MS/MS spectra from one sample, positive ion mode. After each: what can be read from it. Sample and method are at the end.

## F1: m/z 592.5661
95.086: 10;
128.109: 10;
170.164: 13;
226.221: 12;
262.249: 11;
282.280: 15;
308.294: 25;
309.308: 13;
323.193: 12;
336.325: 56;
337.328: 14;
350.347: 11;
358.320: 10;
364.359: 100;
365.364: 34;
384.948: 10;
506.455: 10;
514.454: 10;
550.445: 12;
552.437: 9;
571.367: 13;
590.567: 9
Best ion formula, uncertain: C38H74NO3+. Observed at 675 s.
Peak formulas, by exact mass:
  95.086: C7H11+
  282.280: C18H36NO+
  308.294: C20H38NO+
  336.325: C22H42NO+
  364.359: C24H46NO+
  506.455: C32H60NO3+ loss of C6H14

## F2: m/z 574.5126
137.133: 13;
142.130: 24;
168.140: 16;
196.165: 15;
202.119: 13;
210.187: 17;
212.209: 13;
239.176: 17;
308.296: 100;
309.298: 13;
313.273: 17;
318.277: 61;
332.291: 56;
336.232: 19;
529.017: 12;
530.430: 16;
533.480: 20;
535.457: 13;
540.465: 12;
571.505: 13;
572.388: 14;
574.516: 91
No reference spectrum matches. Formula: undetermined. By mass alone: 168.140 C10H18NO+, 137.133 C10H17+. Observed at 681 s.

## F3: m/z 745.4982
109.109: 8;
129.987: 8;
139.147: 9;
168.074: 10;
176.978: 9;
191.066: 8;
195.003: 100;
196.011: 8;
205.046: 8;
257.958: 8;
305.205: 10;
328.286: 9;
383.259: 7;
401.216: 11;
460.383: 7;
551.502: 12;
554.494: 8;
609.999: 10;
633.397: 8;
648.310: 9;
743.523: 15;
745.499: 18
Best ion formula, uncertain: C38H75NaO10P+. Observed at 683 s.
Peak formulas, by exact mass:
  195.003: C3H9NaO6P+
  383.259: C25H35O3+
  745.499: precursor

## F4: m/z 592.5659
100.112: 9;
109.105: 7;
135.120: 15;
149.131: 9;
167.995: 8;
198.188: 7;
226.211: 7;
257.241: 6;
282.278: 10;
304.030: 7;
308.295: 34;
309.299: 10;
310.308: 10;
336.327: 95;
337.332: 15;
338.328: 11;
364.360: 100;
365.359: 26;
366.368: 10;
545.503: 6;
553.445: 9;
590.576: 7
Best ion formula, uncertain: C38H74NO3+. Observed at 683 s.
Peak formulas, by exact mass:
  100.112: C6H14N+
  282.278: C18H36NO+
  308.295: C20H38NO+
  310.308: C20H40NO+
  336.327: C22H42NO+
  364.360: C24H46NO+

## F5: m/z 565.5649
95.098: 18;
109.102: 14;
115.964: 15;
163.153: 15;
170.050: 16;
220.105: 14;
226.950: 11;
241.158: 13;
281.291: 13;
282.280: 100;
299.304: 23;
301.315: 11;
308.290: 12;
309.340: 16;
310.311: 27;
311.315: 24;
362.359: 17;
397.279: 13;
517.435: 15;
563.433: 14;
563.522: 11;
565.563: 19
Ion formula C36H73N2O2+; adduct and structure open. A better scan would help confirm this. Observed at 686 s.

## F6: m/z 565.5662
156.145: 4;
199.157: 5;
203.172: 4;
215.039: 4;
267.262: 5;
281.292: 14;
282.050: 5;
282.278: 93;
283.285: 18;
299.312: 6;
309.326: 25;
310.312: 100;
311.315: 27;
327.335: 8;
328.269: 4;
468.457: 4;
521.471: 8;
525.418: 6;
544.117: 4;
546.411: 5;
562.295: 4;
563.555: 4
Tentatively N-[2-(hexadecanoylamino)ethyl]octadecanamide, CCCCCCCCCCCCCCCCCC(=O)NCCNC(=O)CCCCCCCCCCCCCCC or a related isomer (C36H72N2O2, [M+H]+). A better scan would help confirm this. Observed at 686 s.
Peak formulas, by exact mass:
  282.278: C18H36NO+
  309.326: C20H41N2+
  310.312: C20H40NO+
  327.335: C20H43N2O+
Ranked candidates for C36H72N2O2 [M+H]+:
  N-[2-(hexadecanoylamino)ethyl]octadecanamide, CCCCCCCCCCCCCCCCCC(=O)NCCNC(=O)CCCCCCCCCCCCCCC 0.69
  none of these 0.31

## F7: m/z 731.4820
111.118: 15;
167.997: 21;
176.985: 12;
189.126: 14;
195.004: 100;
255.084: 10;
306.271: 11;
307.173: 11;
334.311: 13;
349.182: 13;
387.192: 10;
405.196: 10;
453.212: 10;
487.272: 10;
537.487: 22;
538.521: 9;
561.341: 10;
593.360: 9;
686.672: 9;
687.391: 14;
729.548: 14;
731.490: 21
Best ion formula, uncertain: C37H73NaO10P+. Observed at 687 s.
Peak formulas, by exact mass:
  111.118: C8H15+
  255.084: C10H16NaO6+
  307.173: C14H27O7+
  731.490: precursor

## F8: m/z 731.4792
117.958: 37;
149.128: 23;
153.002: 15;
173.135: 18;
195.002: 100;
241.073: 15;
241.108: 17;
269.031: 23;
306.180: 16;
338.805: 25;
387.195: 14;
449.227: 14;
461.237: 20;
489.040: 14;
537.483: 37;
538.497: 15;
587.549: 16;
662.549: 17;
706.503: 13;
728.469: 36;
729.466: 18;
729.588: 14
Best ion formula, uncertain: C37H73NaO10P+. A better scan would help confirm this. Observed at 688 s.

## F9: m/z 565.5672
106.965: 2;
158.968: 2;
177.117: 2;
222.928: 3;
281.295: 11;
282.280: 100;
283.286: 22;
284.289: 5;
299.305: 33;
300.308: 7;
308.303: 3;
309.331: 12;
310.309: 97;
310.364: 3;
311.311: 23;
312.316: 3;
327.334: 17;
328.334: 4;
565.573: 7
Likely N-[2-(hexadecanoylamino)ethyl]octadecanamide, CCCCCCCCCCCCCCCCCC(=O)NCCNC(=O)CCCCCCCCCCCCCCC or a close isomer (C36H72N2O2, [M+H]+). Observed at 689 s.
Peak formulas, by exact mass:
  281.295: C18H37N2+
  282.280: C18H36NO+
  299.305: C18H39N2O+
  310.309: C20H40NO+
  327.334: C20H43N2O+
  565.573: precursor
Ranked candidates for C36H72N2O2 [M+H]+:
  N-[2-(hexadecanoylamino)ethyl]octadecanamide, CCCCCCCCCCCCCCCCCC(=O)NCCNC(=O)CCCCCCCCCCCCCCC 0.72
  none of these 0.28

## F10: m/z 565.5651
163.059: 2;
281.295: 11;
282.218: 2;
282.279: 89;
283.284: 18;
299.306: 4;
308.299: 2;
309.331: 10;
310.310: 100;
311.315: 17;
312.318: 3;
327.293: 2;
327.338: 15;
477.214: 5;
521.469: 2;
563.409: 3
Likely N-[2-(hexadecanoylamino)ethyl]octadecanamide, CCCCCCCCCCCCCCCCCC(=O)NCCNC(=O)CCCCCCCCCCCCCCC or a close isomer (C36H72N2O2, [M+H]+). A better scan would help confirm this. Observed at 690 s.
Peak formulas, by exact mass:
  281.295: C18H37N2+
  282.279: C18H36NO+
  310.310: C20H40NO+
  327.338: C20H43N2O+
Ranked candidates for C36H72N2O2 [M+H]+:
  N-[2-(hexadecanoylamino)ethyl]octadecanamide, CCCCCCCCCCCCCCCCCC(=O)NCCNC(=O)CCCCCCCCCCCCCCC 0.74
  none of these 0.26

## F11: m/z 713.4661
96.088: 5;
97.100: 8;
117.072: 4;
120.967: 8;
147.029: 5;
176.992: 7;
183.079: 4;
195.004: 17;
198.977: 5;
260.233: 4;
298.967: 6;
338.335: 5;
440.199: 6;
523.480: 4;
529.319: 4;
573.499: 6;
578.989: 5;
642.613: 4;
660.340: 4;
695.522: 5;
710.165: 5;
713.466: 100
Best ion formula, uncertain: C37H71NaO9P+. This ion alone may not settle the call. Observed at 690 s.

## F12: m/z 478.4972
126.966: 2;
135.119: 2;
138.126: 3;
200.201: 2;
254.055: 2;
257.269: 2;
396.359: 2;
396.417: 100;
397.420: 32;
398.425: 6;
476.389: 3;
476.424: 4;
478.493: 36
Best ion formula, uncertain: C32H64NO+. Observed at 692 s.
Peak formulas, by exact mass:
  396.417: C26H54NO+ loss of C6H10
  478.493: precursor
Ranked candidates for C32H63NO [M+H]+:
  CCCCCCCCCCCCCCCCCCCCCCCCCC(=O)NC1CCCCC1 (in silico) 0.10
  none of these 0.90

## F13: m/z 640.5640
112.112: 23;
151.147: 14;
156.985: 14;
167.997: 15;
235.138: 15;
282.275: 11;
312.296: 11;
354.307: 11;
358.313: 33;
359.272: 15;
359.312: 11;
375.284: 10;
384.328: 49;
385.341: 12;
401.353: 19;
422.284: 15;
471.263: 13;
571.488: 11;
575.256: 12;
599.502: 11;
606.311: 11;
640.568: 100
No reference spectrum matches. Formula: undetermined. By mass alone: 112.112 C7H14N+. Observed at 695 s.

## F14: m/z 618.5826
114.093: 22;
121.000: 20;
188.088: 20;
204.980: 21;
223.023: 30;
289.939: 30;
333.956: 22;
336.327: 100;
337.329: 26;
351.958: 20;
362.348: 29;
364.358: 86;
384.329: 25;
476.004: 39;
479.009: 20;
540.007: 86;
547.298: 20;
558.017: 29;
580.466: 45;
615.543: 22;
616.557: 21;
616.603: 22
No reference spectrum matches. Formula: undetermined. By mass alone: 114.093 C6H12NO+. Observed at 696 s.

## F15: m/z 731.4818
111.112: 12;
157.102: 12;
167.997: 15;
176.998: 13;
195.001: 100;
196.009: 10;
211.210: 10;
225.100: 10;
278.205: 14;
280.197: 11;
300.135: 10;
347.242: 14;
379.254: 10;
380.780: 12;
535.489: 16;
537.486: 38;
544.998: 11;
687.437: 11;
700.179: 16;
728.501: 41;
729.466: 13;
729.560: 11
Best ion formula, uncertain: C37H73NaO10P+. Observed at 699 s.
Peak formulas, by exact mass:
  157.102: C12H13+
  195.001: C3H9NaO6P+
  347.242: C18H35O6+

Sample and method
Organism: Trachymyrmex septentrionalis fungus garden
Instrument: maXis
Method: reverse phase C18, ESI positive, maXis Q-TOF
Latitude and longitude as deposited: 35.88 N, 78.76 W
Extract: dichloromethane-methanol 2:1
Material: fungus garden
Data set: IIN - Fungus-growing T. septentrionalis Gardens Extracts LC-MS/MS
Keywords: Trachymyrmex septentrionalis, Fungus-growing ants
